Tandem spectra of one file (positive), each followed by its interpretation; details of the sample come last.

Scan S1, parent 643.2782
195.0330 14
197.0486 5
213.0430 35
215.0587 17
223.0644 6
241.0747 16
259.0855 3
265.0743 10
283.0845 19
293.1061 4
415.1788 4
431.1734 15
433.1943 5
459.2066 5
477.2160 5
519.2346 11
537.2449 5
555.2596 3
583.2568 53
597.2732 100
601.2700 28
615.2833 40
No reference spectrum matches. No confident formula. Mass differences fit CO to 615.2833, CH2O2 to 597.2732, C2H4O2 to 583.2568. Retention 265 s.

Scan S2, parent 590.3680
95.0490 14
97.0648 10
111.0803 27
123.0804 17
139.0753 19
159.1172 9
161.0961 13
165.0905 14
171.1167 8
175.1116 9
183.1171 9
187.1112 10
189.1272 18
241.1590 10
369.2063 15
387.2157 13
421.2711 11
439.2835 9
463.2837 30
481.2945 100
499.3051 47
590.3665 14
[M+NH4]+ of C33H48O8; best candidate, uncertain: CCC(=O)OC(C)(C)C=CC(=O)C(C)(O)C1C(O)CC2(C)C3CC=C4C(CC(O)C(=O)C4(C)C)C3(C)C(=O)CC12C. Likely class: Steroids and steroid derivatives. (p = 0.62). Retention 266 s.
Possible structures for C33H48O8 [M+NH4]+ (probability): 0.62 CCC(=O)OC(C)(C)C=CC(=O)C(C)(O)C1C(O)CC2(C)C3CC=C4C(CC(O)C(=O)C4(C)C)C3(C)C(=O)CC12C; 0.38 something else
Annotated peaks: 95.0490 C6H7O+; 97.0648 C6H9O+; 111.0803 C7H11O+; 123.0804 C8H11O+; 139.0753 C8H11O2+; 159.1172 C12H15+; 161.0961 C11H13O+; 165.0905 C10H13O2+; 171.1167 C13H15+; 175.1116 C12H15O+; 183.1171 C14H15+; 187.1112 C13H15O+; 189.1272 C13H17O+; 241.1590 C17H21O+; 369.2063 C23H29O4+; 387.2157 C23H31O5+; 439.2835 C28H39O4+; 463.2837 C30H39O4+; 481.2945 C30H41O5+; 499.3051 C30H43O6+ (C3H9NO2 lost); 590.3665 C33H52NO8+ precursor

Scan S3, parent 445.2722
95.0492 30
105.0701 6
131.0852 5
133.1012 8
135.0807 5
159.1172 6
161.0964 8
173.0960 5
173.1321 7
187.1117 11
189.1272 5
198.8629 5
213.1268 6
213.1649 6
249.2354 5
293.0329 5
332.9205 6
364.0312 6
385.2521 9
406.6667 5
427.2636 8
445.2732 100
Best ion formula, uncertain: C30H37O3+. A better scan would help confirm this. (p = 0.77). Retention 267 s.
Annotated peaks: 95.0492 C6H7O+; 105.0701 C8H9+; 131.0852 C10H11+; 133.1012 C10H13+; 135.0807 C9H11O+; 159.1172 C12H15+; 161.0964 C11H13O+; 173.0960 C12H13O+; 173.1321 C13H17+; 187.1117 C13H15O+; 189.1272 C13H17O+; 213.1268 C15H17O+; 385.2521 C28H33O+ (C2H4O2 lost); 427.2636 C30H35O2+ (H2O lost); 445.2732 C30H37O3+ precursor

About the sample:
Source: Cucumis melo
Instrument: Q Exactive
Preparation in this study: Melon root extracts analysed by LC-MS/MS on a Q Exactive; root sections start, middle and end sampled 5 days after bacterization.
Treatment: Bacillus velezensis FZB42
Material: root, middle section
Time: 5 days
Genotype: bslA mutant
Data set: bacterized roots
Accession: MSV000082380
